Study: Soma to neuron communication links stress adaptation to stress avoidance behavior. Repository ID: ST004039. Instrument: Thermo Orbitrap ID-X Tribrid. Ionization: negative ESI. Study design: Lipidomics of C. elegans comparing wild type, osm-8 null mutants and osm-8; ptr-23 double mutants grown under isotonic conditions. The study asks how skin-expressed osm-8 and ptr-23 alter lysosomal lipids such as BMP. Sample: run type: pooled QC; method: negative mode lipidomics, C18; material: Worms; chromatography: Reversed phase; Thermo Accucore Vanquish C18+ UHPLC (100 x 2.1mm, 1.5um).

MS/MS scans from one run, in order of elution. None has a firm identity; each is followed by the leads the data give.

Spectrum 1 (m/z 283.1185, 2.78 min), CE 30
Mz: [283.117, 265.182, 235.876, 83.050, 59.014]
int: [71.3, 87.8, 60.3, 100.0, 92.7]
label: ["C14H19O6- (precursor)", null, null, "C5H7O-", "C2H3O2-"]
Result: Ion formula probably C14H19O6-. The spectrum may be mixed.

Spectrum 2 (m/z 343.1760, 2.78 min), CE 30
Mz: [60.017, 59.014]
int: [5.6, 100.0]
label: [null, "C2H3O2-"]
Result: Ion formula C17H27O7-; adduct and structure open. A better scan would help confirm this. The spectrum may be mixed.

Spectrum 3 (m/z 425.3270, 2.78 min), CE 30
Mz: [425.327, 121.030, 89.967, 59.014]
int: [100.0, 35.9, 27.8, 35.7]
label: ["C25H45O5- (precursor)", "C7H5O2-", null, "C2H3O2-"]
Result: Ion formula probably C25H45O5-. The spectrum may be mixed.

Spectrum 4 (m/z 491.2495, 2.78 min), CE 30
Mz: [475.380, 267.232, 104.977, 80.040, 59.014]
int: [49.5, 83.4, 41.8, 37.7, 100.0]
label: [null, "C17H31O2-", null, null, "C2H3O2-"]
Result: Ion formula probably C23H39O11-. This ion alone may not settle the call. The spectrum may be mixed.

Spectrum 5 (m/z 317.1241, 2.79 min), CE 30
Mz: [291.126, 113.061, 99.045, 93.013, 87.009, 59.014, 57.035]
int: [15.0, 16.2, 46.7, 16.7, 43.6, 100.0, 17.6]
label: [null, "C6H9O2-", "C5H7O2-", null, "C3H3O3-", "C2H3O2-", "C3H5O-"]
Result: Ion formula probably C14H21O8-. The spectrum may be mixed.

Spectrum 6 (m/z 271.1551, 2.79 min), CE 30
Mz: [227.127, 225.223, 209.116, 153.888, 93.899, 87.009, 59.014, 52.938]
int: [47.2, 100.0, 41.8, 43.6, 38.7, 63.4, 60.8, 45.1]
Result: Ion formula probably C14H23O5-. A better scan would help confirm this. The spectrum may be mixed.

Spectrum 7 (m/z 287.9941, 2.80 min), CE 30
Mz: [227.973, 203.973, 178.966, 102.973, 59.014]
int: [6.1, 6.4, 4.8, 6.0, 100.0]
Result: Candidate ion formulas, none certain: C8H8N3O5P2- (score 0.27, explains 88%).

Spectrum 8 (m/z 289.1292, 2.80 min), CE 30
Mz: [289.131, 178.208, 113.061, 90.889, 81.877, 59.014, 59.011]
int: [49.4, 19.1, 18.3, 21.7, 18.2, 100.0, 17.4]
label: ["C13H21O7- (precursor)", null, "C6H9O2- (C7H12O5 lost)", null, null, "C2H3O2-", null]
Result: Ion formula C13H21O7-; adduct and structure open. A better scan would help confirm this.

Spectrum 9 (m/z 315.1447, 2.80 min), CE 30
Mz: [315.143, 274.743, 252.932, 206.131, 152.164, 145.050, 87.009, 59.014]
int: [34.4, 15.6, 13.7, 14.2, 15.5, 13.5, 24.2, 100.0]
label: ["C15H23O7- (precursor)", null, null, "C13H18O2-•", null, "C6H9O4- (C9H14O3 lost)", "C3H3O3-", "C2H3O2-"]
Result: Ion formula C15H23O7-; adduct and structure open. A better scan would help confirm this.

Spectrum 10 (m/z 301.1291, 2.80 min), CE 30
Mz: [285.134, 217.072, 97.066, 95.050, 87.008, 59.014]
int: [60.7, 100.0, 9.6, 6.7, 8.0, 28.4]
label: [null, "C9H13O6- (C5H8O lost)", "C6H9O-", "C6H7O-", "C3H3O3-", "C2H3O2-"]
Result: Ion formula C14H21O7-; adduct and structure open. A better scan would help confirm this. The spectrum may be mixed.

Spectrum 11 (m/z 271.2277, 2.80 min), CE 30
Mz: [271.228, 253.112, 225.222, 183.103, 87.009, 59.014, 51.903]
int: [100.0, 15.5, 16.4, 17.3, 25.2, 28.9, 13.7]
label: ["C16H31O3- (precursor)", null, "C15H29O- (CH2O2 lost)", null, "C3H3O3- (C13H28 lost)", "C2H3O2-", null]
Result: Ion formula probably C16H31O3-. The spectrum may be mixed.

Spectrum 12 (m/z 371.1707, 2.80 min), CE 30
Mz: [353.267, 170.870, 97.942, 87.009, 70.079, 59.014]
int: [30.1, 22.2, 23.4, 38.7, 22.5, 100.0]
label: [null, null, null, "C3H3O3-", null, "C2H3O2-"]
Result: Ion formula probably C18H27O8-. The spectrum may be mixed.

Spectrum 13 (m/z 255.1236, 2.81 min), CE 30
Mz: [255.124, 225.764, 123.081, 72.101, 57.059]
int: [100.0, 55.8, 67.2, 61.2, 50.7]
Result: Ion formula probably C13H19O5-. A better scan would help confirm this. The spectrum may be mixed.

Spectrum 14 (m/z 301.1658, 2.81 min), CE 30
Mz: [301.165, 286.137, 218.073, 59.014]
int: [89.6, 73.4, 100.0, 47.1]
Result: Ion formula probably C15H25O6-. This ion alone may not settle the call. Some main peaks are unassigned, so the spectrum may be mixed.

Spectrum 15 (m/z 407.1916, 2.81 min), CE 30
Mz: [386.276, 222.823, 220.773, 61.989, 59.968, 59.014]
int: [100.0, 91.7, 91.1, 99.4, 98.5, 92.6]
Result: Ion formula probably C18H31O10-. A better scan would help confirm this. Some main peaks are unassigned, so the spectrum may be mixed.
